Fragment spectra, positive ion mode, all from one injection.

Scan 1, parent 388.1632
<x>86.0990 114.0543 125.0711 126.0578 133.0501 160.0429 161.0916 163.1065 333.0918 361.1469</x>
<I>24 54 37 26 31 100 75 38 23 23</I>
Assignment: No annotation. Retention 3.1 min.

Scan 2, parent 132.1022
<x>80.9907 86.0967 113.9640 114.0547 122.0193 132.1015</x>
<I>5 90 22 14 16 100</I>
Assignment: [M+H]+ of C6H13NO2; a weak lead is Leucine, CC(C)CC(N)C(=O)O or something close to it. Likely class: Carboxylic acids and derivatives. A better scan would help confirm this. Estimated probability 0.56. Retention 3.1 min.
Fragment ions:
- 86.0967: C5H12N+ loss of CH2O2
- 132.1015: precursor
Candidates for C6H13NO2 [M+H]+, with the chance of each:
- 0.56 Leucine, CC(C)CC(N)C(=O)O
- 0.06 Isoleucine, CCC(C)C(N)C(=O)O
- 0.38 not listed

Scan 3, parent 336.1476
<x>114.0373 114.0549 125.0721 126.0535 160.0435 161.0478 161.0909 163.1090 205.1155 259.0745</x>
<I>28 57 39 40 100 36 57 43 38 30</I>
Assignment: Unassigned. Retention 3.1 min.

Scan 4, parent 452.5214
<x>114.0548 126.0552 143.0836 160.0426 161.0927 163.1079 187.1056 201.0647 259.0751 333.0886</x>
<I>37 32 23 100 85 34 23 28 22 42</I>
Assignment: Unassigned. Retention 3.2 min.

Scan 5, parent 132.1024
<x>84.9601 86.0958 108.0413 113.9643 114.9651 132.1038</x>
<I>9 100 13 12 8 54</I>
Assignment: Mass differences fit CH2O2 to 86.0958. Low-mass fragments fit 86.0958 C5H12N+. Often a marker: 86.0958 (leucine or isoleucine immonium); isomers are possible. Tentative formulas, best first: C6H14NO2+ (44% of fragment height). Retention 3.2 min.

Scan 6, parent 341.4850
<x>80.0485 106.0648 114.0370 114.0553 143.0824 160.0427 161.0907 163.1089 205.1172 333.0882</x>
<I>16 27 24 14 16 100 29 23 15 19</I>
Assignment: Low-mass fragments fit 114.0553 C5H8NO2+. Retention 3.2 min.

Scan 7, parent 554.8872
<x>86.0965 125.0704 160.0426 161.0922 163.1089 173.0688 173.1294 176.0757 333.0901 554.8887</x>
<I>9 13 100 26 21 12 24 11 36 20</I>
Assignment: Low-mass fragments fit 86.0965 C5H12N+. Retention 3.2 min.

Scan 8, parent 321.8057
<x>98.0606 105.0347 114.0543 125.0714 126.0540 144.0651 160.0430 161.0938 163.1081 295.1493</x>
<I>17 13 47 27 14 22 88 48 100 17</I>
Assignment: Unassigned. Retention 3.2 min.

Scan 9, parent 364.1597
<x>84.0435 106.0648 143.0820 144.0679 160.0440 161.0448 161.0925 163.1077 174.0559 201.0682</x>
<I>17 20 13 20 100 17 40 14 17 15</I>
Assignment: No confident match or formula. Retention 3.2 min.

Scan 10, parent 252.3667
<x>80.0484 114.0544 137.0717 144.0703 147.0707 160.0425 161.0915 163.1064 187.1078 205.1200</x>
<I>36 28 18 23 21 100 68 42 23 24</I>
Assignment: Not annotated. Retention 3.3 min.

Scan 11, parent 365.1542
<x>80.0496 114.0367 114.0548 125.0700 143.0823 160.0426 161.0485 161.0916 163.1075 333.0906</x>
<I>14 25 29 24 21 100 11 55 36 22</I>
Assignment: Low-mass fragments fit 80.0496 C5H6N+. Retention 3.3 min.

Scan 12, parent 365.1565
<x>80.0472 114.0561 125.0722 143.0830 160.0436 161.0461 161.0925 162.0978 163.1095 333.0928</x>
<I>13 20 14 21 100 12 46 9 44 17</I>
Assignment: Low-mass fragments fit 125.0722 C6H9N2O+, 114.0561 C5H8NO2+. Retention 3.3 min.

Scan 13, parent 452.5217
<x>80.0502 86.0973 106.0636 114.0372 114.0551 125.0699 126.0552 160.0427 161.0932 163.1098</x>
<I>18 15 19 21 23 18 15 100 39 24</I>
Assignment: Low-mass fragments fit 86.0973 C5H12N+, 80.0502 C5H6N+. Often a marker: 86.0973 (leucine or isoleucine immonium); isomers are possible. Retention 3.3 min.

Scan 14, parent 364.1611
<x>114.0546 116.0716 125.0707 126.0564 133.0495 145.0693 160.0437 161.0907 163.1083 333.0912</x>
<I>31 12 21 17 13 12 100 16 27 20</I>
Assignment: Low-mass fragments fit 161.0907 C6H13N2O3+, 126.0564 C6H8NO2+, 116.0716 C5H10NO2+. Retention 3.3 min.

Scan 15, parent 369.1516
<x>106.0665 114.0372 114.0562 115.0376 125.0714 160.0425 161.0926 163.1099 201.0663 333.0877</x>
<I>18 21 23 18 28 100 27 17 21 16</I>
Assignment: Low-mass fragments fit 114.0562 C5H8NO2+. Retention 3.4 min.

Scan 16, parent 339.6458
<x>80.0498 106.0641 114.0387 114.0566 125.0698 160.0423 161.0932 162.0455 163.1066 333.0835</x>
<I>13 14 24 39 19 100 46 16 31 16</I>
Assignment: Low-mass fragments fit 80.0498 C5H6N+. Retention 3.4 min.

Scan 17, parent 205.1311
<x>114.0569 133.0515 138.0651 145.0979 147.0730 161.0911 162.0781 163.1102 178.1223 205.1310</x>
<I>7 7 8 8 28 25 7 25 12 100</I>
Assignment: Ion formula C10H18N2NaO+; adduct and structure open. A better scan would help confirm this. Retention 3.4 min.

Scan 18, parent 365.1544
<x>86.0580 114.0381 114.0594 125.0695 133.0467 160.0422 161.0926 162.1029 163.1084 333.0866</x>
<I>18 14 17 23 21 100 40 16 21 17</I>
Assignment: Unassigned. Retention 3.4 min.

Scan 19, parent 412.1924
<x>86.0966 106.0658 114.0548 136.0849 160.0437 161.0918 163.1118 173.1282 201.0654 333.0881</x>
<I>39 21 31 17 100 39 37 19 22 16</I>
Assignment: Low-mass fragments fit 86.0966 C5H12N+. Often a marker: 86.0966 (leucine or isoleucine immonium); isomers are possible. Retention 3.4 min.

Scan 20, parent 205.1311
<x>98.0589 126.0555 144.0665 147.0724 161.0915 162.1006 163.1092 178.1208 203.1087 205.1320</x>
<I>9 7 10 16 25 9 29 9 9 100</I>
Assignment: Ion formula C10H18N2NaO+; adduct and structure open. A better scan would help confirm this. Retention 3.4 min.

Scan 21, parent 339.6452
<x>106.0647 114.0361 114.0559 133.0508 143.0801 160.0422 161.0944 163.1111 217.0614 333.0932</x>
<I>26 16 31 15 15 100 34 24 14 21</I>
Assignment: Low-mass fragments fit 114.0559 C5H8NO2+. Retention 3.4 min.

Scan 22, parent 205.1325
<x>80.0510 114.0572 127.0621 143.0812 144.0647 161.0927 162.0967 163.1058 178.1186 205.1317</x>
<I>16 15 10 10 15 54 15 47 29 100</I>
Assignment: Tentative composition C10H18N2NaO+. A better scan would help confirm this. Retention 3.4 min.

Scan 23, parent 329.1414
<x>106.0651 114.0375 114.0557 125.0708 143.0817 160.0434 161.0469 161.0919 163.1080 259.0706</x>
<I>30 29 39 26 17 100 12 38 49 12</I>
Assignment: Low-mass fragments fit 114.0557 C5H8NO2+. Retention 3.4 min.

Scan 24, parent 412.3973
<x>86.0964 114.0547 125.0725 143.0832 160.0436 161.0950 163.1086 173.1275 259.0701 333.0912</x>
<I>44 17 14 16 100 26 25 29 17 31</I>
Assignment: Low-mass fragments fit 125.0725 C6H9N2O+, 86.0964 C5H12N+. Often a marker: 86.0964 (leucine or isoleucine immonium); isomers are possible. Retention 3.4 min.

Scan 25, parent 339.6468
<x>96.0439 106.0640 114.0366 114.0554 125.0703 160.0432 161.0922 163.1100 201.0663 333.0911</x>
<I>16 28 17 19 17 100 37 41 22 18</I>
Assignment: Low-mass fragments fit 114.0554 C5H8NO2+. Retention 3.5 min.

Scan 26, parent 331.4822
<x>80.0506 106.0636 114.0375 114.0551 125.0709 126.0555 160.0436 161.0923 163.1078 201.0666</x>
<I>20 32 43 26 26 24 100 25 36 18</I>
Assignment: Low-mass fragments fit 114.0551 C5H8NO2+, 80.0506 C5H6N+. Retention 3.5 min.

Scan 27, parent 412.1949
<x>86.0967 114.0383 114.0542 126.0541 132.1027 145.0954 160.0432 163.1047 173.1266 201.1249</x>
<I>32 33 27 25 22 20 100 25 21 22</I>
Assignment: Low-mass fragments fit 145.0954 C6H13N2O2+, 86.0967 C5H12N+. Often a marker: 86.0967 (leucine or isoleucine immonium); isomers are possible. Retention 3.5 min.

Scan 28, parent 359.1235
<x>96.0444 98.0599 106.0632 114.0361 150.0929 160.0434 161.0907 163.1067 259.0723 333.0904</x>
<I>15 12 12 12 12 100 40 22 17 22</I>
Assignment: Low-mass fragments fit 161.0907 C6H13N2O3+. Retention 3.5 min.

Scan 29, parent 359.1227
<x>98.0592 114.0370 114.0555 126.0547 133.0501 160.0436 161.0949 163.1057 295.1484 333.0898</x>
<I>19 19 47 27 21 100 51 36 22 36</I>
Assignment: Low-mass fragments fit 114.0555 C5H8NO2+. Retention 3.5 min.

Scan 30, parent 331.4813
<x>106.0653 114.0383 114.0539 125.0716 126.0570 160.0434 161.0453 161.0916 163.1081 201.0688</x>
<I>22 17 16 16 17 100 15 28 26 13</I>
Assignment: Low-mass fragments fit 106.0653 C7H8N+. Retention 3.5 min.

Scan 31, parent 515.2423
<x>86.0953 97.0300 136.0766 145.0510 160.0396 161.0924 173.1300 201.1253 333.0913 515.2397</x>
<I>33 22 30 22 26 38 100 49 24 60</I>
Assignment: Low-mass fragments fit 97.0300 C5H5O2+, 86.0953 C5H12N+. Often a marker: 86.0953 (leucine or isoleucine immonium); isomers are possible. Retention 3.6 min.

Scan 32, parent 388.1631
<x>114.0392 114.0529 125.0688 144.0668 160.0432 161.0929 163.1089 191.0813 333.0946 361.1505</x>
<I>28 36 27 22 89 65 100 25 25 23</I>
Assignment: Mass differences fit HCN to 361.1505. Retention 3.6 min.

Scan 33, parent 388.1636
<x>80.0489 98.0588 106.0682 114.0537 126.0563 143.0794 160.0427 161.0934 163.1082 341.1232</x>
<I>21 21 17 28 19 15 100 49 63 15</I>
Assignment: Low-mass fragments fit 126.0563 C6H8NO2+. Retention 3.6 min.

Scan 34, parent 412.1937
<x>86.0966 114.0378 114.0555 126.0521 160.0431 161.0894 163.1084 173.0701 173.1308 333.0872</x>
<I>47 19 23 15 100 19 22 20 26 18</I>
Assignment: Tentative composition C23H27N2O5+. What was isolated is the M+1 isotope of that ion. Estimated probability 0.69. Retention 3.6 min.

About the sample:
Acquired on: maXis
Study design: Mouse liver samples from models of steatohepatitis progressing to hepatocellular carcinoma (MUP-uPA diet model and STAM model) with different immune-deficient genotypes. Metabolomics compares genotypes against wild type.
This injection: run type: blank
Dataset: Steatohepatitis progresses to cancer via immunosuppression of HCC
Tags: HCC, NAFLD, NASH
